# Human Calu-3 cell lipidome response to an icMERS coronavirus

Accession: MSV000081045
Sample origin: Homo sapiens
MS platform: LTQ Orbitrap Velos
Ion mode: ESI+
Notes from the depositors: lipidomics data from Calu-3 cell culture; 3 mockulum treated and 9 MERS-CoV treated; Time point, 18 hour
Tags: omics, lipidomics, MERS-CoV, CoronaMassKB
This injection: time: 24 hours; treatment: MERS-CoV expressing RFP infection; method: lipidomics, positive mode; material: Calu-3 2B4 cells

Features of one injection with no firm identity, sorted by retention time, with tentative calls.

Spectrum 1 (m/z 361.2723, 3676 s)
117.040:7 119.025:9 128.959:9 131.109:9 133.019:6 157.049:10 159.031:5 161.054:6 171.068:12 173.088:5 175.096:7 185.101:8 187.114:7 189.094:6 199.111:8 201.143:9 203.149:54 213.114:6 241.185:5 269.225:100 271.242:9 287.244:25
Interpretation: The ion is C23H37O3+.

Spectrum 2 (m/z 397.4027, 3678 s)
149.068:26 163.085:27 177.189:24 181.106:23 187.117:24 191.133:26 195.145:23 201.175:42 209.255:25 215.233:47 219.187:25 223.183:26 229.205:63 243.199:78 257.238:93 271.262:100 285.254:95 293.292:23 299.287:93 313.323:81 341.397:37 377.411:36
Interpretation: Ion C26H53O2+, likely [M+H]+ of C26H52O2; structure open. Much of the strong signal is not assigned to this ion.

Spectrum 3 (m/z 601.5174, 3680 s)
95.085:6[C7H11+] 109.101:5[C8H13+] 119.085:4[C9H11+] 121.101:4[C9H13+] 131.085:4[C10H11+] 135.117:3[C10H15+] 145.101:5[C11H13+] 173.132:3[C13H17+] 187.148:4[C14H19+] 201.164:4[C15H21+] 243.211:4[C18H27+] 267.211:3[C20H27+] 269.226:8[C20H29+] 271.241:9[C20H31+] 285.221:10[C20H29O+] 287.236:4[C20H31O+] 313.273:9[C19H37O3+] 361.273:8[C23H37O3+] 491.461:7[C36H59+] 509.471:18[C36H61O+] 527.482:5[C36H63O2+] 601.516:100[precursor]
Interpretation: Tentative composition C39H69O4+.

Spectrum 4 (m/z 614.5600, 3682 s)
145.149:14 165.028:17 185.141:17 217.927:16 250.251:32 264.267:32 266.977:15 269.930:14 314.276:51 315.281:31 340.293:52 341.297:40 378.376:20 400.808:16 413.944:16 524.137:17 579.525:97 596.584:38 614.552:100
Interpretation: Tentative composition C37H74NO5+. The selected precursor is its M+2 isotope peak.

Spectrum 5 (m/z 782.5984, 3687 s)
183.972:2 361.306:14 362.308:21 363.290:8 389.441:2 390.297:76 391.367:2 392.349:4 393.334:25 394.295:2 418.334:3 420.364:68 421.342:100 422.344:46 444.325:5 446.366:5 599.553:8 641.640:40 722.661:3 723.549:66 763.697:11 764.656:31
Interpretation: Tentative composition C45H83NO7P+. The selected precursor is its M+2 isotope peak.

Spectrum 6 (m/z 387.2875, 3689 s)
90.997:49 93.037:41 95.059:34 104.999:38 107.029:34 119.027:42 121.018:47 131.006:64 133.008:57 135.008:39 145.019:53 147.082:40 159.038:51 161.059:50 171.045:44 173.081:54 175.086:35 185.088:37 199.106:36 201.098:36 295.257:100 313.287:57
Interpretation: The ion is C25H39O3+. A better scan would help confirm this.

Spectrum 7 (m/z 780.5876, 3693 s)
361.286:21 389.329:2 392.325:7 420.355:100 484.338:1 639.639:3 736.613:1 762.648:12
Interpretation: The ion is C45H83NO7P+. A better scan would help confirm this.

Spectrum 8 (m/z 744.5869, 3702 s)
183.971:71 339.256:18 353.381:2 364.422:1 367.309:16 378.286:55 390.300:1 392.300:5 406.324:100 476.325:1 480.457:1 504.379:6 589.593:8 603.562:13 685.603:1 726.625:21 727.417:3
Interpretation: Tentative composition C42H83NO7P+. A better scan would help confirm this.

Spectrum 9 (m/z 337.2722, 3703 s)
91.054:2[C7H7+] 93.069:5[C7H9+] 95.085:18[C7H11+] 97.064:2[C6H9O+] 97.101:6[C7H13+] 105.069:2[C8H9+] 107.085:4[C8H11+] 109.101:13[C8H13+] 119.085:4[C9H11+] 121.101:7[C9H13+] 123.117:8[C9H15+] 133.101:6[C10H13+] 135.117:5[C10H15+] 137.132:4[C10H17+] 147.117:4[C11H15+] 149.132:3[C11H17+] 161.132:4[C12H17+] 163.148:3[C12H19+] 175.148:4[C13H19+] 245.226:3[C18H29+] 263.236:6[C18H31O+] 337.273:100[precursor]
Interpretation: Probably MG 18:2, C21H38O4, as [M+H-H2O]+.

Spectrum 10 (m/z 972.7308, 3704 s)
264.201:5 384.369:3 426.456:1 618.659:8 630.664:100 632.696:10 648.651:92 792.668:6[C48H90NO7+] 810.672:43[C52H90O6+•] 954.820:1
Interpretation: The ion is C54H102NO13+. A better scan would help confirm this.

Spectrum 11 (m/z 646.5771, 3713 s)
95.085:8[C7H11+] 133.101:6[C10H13+] 171.116:7[C13H15+] 175.147:14[C13H19+] 185.132:6[C14H17+] 189.164:22[C14H21+] 190.167:12 203.179:37[C15H23+] 204.183:17 245.226:8[C18H29+] 259.241:16[C19H31+] 260.245:12 262.253:6[C18H32N+] 269.226:40[C20H29+] 270.229:35 287.236:100[C20H31O+] 288.240:100 341.304:61[C21H41O3+] 342.307:61 361.273:16[C23H37O3+] 362.277:17 628.597:13
Interpretation: Tentative composition C41H76NO4+.

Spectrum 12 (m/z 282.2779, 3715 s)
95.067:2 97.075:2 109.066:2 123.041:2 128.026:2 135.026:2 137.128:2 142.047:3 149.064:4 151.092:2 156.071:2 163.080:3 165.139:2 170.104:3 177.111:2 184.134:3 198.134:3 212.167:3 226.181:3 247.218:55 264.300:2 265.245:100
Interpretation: Tentative composition C18H36NO+. Much of the strong signal is not assigned to this ion.

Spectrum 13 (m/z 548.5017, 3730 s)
102.917:4 107.049:100[C7H7O+] 126.138:3 149.059:58[C9H9O2+] 163.111:9[C11H15O+] 167.069:5[C9H11O3+] 278.898:3 305.136:4 307.788:4 337.756:4 445.085:4 472.445:3 482.144:3 490.184:3
Interpretation: Likely Irganox 1076, CCCCCCCCCCCCCCCCCCOC(=O)CCc1cc(C(C)(C)C)c(O)c(C(C)(C)C)c1 or a close isomer (C35H62O3, [M+NH4]+).
Candidates for C35H62O3 [M+NH4]+, with the chance of each: Irganox 1076, CCCCCCCCCCCCCCCCCCOC(=O)CCc1cc(C(C)(C)C)c(O)c(C(C)(C)C)c1: 0.79 | something else: 0.21

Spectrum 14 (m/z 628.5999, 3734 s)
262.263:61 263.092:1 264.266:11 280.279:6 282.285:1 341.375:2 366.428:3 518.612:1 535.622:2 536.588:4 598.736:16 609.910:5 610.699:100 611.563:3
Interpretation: Reads as inorganic or metal-containing ion.

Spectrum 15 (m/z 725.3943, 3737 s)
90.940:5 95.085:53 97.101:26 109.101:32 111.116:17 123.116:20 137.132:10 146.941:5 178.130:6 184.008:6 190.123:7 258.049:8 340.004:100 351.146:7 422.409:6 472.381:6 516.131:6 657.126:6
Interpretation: Low-mass fragments fit 137.132 C10H17+, 123.116 C9H15+, 111.116 C8H15+, 109.101 C8H13+, 97.101 C7H13+, 95.085 C7H11+.
